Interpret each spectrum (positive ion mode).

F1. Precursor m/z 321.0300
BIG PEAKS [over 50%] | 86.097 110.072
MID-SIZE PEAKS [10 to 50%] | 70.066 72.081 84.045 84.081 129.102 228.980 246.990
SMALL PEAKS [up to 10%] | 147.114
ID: Low-mass fragments fit 110.072 C5H8N3+, 86.097 C5H12N+, 84.081 C5H10N+, 84.045 C4H6NO+, 72.081 C4H10N+, 70.066 C4H8N+. Possible markers: 110.072 (histidine immonium), 86.097 (leucine or isoleucine immonium), 84.081 (lysine or pipecolate immonium). Retention time: 0.3 min.

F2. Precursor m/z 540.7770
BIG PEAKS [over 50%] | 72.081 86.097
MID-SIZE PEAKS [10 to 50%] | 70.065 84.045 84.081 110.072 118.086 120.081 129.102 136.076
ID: Low-mass fragments fit 136.076 C8H10NO+, 129.102 C6H13N2O+, 120.081 C8H10N+, 118.086 C5H12NO2+, 110.072 C5H8N3+, 86.097 C5H12N+, 84.081 C5H10N+, 84.045 C4H6NO+, 72.081 C4H10N+, 70.065 C4H8N+. Possible markers: 120.081 (phenylalanine immonium), 110.072 (histidine immonium), 86.097 (leucine or isoleucine immonium). Retention time: 3.6 min.

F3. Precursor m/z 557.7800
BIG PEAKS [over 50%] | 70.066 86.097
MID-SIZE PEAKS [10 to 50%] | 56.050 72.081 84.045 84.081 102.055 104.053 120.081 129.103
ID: Low-mass fragments fit 129.103 C6H13N2O+, 120.081 C8H10N+, 102.055 C4H8NO2+, 86.097 C5H12N+, 84.081 C5H10N+, 84.045 C4H6NO+, 72.081 C4H10N+, 70.066 C4H8N+, 56.050 C3H6N+. Possible markers: 120.081 (phenylalanine immonium), 86.097 (leucine or isoleucine immonium), 84.081 (lysine or pipecolate immonium). Retention time: 3.6 min.

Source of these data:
Species: Mus musculus
Mass spectrometer: Q Exactive
Method: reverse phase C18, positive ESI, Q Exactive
Extract: methanol-water (1:1)
Dataset: ABX 3D Mouse Plates 1-16
Keywords: 3DMouse
